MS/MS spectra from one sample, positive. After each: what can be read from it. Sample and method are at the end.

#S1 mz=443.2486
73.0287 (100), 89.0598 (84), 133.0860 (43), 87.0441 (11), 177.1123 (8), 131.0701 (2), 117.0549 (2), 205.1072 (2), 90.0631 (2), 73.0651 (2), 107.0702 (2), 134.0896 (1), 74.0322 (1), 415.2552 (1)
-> Ion C19H39O11+, likely [M+H]+ of C19H38O11; structure open. (p = 0.76). It comes off at 0.1 min.
Candidates for C19H38O11 [M+H]+, with the chance of each: 0.17 O=COCCOCCOCCOCCOCCOCCOCCOCCOCCO (in silico); 0.05 O=C(O)CCOCCOCCOCCOCCOCCOCCOCCOCCO; 0.78 none of these
Annotated peaks: m/z 89.0598 C4H9O2+; m/z 87.0441 C4H7O2+; m/z 73.0287 C3H5O2+

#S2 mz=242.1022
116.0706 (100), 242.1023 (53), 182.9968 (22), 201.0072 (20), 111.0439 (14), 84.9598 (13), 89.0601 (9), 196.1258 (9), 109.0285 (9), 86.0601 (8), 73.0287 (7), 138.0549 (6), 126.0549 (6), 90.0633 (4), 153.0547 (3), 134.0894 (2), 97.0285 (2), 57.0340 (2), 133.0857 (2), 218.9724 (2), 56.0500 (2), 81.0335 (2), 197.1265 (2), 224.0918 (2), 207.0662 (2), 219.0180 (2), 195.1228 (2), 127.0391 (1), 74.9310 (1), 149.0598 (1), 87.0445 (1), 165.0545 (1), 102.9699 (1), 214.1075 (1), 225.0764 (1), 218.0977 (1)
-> Tentative composition C11H16NO5+. (p = 0.69). It comes off at 0.3 min.
Annotated peaks: m/z 242.1023 C11H16NO5+ (precursor); m/z 138.0549 C7H8NO2+; m/z 126.0549 C6H8NO2+; m/z 116.0706 C5H10NO2+; m/z 111.0439 C6H7O2+; m/z 109.0285 C6H5O2+; m/z 89.0601 C4H9O2+; m/z 86.0601 C4H8NO+; m/z 73.0287 C3H5O2+

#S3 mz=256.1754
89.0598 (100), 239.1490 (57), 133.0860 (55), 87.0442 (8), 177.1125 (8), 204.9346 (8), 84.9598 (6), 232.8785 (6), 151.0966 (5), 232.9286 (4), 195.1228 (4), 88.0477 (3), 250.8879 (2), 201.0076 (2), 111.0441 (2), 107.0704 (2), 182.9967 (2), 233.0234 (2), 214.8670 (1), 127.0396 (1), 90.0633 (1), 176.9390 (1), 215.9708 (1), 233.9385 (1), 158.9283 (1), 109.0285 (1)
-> [M+NH4]+ of C10H22O6; probably pentaethylene glycol, OCCOCCOCCOCCOCCO or a near isomer. Likely class: Organooxygen compounds. (p = 0.74). It comes off at 0.3 min.
Candidates for C10H22O6 [M+NH4]+, with the chance of each: 0.45 pentaethylene glycol, OCCOCCOCCOCCOCCO; 0.55 none of these
Annotated peaks: m/z 239.1490 C10H23O6+ (loss of NH3); m/z 151.0966 C6H15O4+; m/z 89.0598 C4H9O2+; m/z 87.0442 C4H7O2+

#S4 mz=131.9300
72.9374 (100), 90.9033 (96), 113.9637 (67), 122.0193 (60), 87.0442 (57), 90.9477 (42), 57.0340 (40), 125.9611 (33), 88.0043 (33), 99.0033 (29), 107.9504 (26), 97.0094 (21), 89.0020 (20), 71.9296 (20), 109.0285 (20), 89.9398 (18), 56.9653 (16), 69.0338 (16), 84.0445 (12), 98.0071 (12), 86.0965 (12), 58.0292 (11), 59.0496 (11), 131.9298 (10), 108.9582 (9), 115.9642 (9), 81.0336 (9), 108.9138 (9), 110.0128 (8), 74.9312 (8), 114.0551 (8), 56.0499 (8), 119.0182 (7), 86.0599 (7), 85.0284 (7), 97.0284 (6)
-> Reads as iron adduct ion (FeC2H3NCl+). (p = 0.97). It comes off at 0.2 min.

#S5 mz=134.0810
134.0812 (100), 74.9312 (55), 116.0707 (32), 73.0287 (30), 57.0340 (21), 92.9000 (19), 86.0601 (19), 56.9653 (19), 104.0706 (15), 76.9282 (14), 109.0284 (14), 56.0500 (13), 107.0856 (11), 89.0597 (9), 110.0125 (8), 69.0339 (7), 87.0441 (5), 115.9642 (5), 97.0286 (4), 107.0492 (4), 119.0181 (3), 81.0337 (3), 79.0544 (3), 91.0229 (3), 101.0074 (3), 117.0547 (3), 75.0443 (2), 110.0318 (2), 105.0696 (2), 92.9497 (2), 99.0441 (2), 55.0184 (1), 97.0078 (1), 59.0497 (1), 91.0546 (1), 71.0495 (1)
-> Ion formula C5H12NO3+; adduct and structure open. (p = 0.99). It comes off at 0.3 min.
Annotated peaks: m/z 134.0812 C5H12NO3+ (precursor); m/z 117.0547 C5H9O3+ (loss of NH3); m/z 116.0707 C5H10NO2+ (loss of H2O); m/z 104.0706 C4H10NO2+ (loss of CH2O); m/z 89.0597 C4H9O2+ (loss of CH3NO); m/z 87.0441 C4H7O2+ (loss of CH5NO); m/z 86.0601 C4H8NO+ (loss of CH4O2); m/z 81.0337 C5H5O+ (loss of 2 H2O + NH3); m/z 73.0287 C3H5O2+ (loss of C2H7NO); m/z 69.0339 C4H5O+ (loss of CH7NO2); m/z 57.0340 C3H5O+ (loss of C2H7NO2); m/z 56.0500 C3H6N+ (loss of C2H6O3)

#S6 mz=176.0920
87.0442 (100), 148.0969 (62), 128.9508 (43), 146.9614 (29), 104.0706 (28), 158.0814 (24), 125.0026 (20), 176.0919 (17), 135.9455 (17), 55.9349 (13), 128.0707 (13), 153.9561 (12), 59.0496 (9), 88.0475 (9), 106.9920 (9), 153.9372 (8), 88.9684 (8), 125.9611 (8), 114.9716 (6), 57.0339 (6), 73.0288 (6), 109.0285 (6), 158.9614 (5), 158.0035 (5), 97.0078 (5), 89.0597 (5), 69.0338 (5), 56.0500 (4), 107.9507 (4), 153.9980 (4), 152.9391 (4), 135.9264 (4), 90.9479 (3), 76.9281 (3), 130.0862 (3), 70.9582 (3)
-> Tentative composition C7H14NO4+. (p = 0.55). It comes off at 0.3 min.
Annotated peaks: m/z 176.0919 C7H14NO4+ (precursor); m/z 158.0814 C7H12NO3+ (loss of H2O); m/z 148.0969 C6H14NO3+ (loss of CO); m/z 128.0707 C6H10NO2+ (loss of CH4O2); m/z 109.0285 C6H5O2+ (loss of CH9NO2); m/z 104.0706 C4H10NO2+ (loss of C3H4O2); m/z 89.0597 C4H9O2+ (loss of C3H5NO2); m/z 87.0442 C4H7O2+ (loss of C3H7NO2); m/z 73.0288 C3H5O2+; m/z 69.0338 C4H5O+; m/z 59.0496 C3H7O+; m/z 57.0339 C3H5O+; m/z 56.0500 C3H6N+

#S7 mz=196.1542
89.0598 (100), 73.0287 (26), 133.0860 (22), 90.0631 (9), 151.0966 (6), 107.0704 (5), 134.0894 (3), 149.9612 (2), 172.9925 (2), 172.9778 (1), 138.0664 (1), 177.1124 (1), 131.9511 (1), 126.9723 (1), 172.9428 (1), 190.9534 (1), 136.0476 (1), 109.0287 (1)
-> [M+NH4]+ of C8H18O4; probably 2-[2-(2-Ethoxyethoxy)ethoxy]ethanol, CCOCCOCCOCCO or a near isomer. (p = 0.78). It comes off at 0.3 min.
Candidates for C8H18O4 [M+NH4]+, with the chance of each: 0.40 2-[2-(2-Ethoxyethoxy)ethoxy]ethanol, CCOCCOCCOCCO; 0.60 none of these
Annotated peaks: m/z 151.0966 C6H15O4+ (loss of C2H7N); m/z 107.0704 C4H11O3+ (loss of C4H11NO); m/z 89.0598 C4H9O2+; m/z 73.0287 C3H5O2+

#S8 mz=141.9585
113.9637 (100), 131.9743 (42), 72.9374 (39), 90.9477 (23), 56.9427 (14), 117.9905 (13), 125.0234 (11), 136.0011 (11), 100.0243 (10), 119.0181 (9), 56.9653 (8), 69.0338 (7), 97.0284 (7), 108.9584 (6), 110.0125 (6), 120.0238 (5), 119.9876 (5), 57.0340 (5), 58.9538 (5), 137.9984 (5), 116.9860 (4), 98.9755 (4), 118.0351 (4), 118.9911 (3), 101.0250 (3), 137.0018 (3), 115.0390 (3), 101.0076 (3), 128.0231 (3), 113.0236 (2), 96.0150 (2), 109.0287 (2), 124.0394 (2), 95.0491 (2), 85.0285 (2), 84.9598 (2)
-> Reads as iron adduct ion (FeC3H4NO2+). (p = 0.97). It comes off at 0.2 min.

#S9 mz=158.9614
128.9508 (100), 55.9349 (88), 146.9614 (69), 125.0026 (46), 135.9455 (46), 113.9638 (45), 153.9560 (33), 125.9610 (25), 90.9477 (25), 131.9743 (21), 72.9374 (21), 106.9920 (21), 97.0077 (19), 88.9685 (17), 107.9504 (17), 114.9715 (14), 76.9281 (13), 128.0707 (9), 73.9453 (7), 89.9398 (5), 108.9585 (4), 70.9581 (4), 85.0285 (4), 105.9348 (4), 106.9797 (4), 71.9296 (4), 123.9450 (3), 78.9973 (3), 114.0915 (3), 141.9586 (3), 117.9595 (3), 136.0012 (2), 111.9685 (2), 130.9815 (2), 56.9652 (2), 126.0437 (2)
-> Likely inorganic or metal-containing ion. (p = 0.80). It comes off at 0.3 min.

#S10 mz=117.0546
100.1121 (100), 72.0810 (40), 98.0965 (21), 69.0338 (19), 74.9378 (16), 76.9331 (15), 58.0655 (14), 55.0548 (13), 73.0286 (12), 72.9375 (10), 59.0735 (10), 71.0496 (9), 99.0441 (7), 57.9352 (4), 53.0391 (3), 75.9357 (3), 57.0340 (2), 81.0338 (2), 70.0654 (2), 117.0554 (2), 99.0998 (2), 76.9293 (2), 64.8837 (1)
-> Ion C5H9O3+, likely [M+H]+ of C5H8O3; structure open. Much of the strong signal is not assigned to this ion. It comes off at 0.1 min.

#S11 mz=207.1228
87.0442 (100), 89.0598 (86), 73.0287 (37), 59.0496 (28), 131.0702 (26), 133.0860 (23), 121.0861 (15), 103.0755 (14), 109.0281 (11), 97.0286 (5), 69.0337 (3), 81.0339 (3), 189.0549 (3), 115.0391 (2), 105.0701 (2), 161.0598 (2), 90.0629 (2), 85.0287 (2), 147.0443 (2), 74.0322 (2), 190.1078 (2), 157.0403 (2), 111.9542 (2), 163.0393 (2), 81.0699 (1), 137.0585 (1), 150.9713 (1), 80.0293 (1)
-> [M+H]+ of C9H18O5; best candidate, uncertain: methyl 3-[2-(2-methoxyethoxy)ethoxy]propanoate, COCCOCCOCCC(=O)OC. (p = 0.60). It comes off at 0.1 min.
Candidates for C9H18O5 [M+H]+, with the chance of each: 0.60 methyl 3-[2-(2-methoxyethoxy)ethoxy]propanoate, COCCOCCOCCC(=O)OC; 0.40 none of these
Annotated peaks: m/z 131.0702 C6H11O3+ (loss of C3H8O2); m/z 121.0861 C5H13O3+ (loss of C4H6O2); m/z 109.0281 C6H5O2+ (loss of C3H14O3); m/z 103.0755 C5H11O2+; m/z 97.0286 C5H5O2+; m/z 89.0598 C4H9O2+; m/z 87.0442 C4H7O2+; m/z 73.0287 C3H5O2+; m/z 59.0496 C3H7O+

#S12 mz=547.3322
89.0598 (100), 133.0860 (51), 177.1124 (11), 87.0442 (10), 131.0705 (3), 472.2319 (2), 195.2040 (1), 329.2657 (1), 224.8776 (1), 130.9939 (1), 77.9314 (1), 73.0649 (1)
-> [M+H]+ of C24H50O13; probably dodecaethylene glycol, OCCOCCOCCOCCOCCOCCOCCOCCOCCOCCOCCOCCO or a near isomer. Likely class: Organooxygen compounds. (p = 0.82). It comes off at 0.1 min.
Candidates for C24H50O13 [M+H]+, with the chance of each: 0.42 dodecaethylene glycol, OCCOCCOCCOCCOCCOCCOCCOCCOCCOCCOCCOCCO; 0.58 none of these
Annotated peaks: m/z 89.0598 C4H9O2+; m/z 87.0442 C4H7O2+

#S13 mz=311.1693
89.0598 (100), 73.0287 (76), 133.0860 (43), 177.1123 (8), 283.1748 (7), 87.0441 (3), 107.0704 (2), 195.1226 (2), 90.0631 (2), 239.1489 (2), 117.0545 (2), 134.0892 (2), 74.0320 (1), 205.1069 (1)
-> [M+H]+ of C13H26O8, probably O=COCCOCCOCCOCCOCCOCCO. Likely class: Carboxylic acids and derivatives. (p = 0.71). It comes off at 0.1 min.
Candidates for C13H26O8 [M+H]+, with the chance of each: 0.71 O=COCCOCCOCCOCCOCCOCCO; 0.03 O=C(O)CCOCCOCCOCCOCCOCCO; 0.26 none of these
Annotated peaks: m/z 283.1748 C12H27O7+ (loss of CO); m/z 89.0598 C4H9O2+ (*CCOCCO); m/z 73.0287 C3H5O2+

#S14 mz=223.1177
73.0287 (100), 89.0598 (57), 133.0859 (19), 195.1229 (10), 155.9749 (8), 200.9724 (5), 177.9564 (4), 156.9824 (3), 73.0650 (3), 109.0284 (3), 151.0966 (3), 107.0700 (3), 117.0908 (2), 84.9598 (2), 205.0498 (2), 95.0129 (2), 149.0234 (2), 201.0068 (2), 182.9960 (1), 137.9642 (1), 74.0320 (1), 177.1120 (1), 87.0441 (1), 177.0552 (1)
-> [M+H]+ of C9H18O6; a weak lead is 2-[2-[2-(2-hydroxyethoxy)ethoxy]ethoxy]ethyl formate, O=COCCOCCOCCOCCO or something close to it. (p = 0.52). It comes off at 0.3 min.
Candidates for C9H18O6 [M+H]+, with the chance of each: 0.44 2-[2-[2-(2-hydroxyethoxy)ethoxy]ethoxy]ethyl formate, O=COCCOCCOCCOCCO; 0.56 none of these
Annotated peaks: m/z 195.1229 C8H19O5+ (loss of CO); m/z 89.0598 C4H9O2+; m/z 73.0287 C3H5O2+

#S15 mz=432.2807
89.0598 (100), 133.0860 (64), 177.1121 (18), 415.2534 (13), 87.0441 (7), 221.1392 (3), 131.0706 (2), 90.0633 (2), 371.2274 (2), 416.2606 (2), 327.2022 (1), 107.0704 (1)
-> [M+NH4]+ of C18H38O10, probably Nonaethylene glycol, OCCOCCOCCOCCOCCOCCOCCOCCOCCO. Likely class: Organooxygen compounds. (p = 0.88). It comes off at 0.1 min.
Candidates for C18H38O10 [M+NH4]+, with the chance of each: 0.88 Nonaethylene glycol, OCCOCCOCCOCCOCCOCCOCCOCCOCCO; 0.12 none of these
Annotated peaks: m/z 415.2534 C18H39O10+ (loss of NH3); m/z 89.0598 C4H9O2+ (*CCOCCO); m/z 87.0441 C4H7O2+

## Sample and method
Mass spectrometer: Q Exactive
Study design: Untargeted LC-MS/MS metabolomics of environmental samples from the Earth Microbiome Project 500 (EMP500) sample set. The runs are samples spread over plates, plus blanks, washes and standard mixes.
Run type: blank
Method: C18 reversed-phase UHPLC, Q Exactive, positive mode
Study: EMP 500 Metabolomics
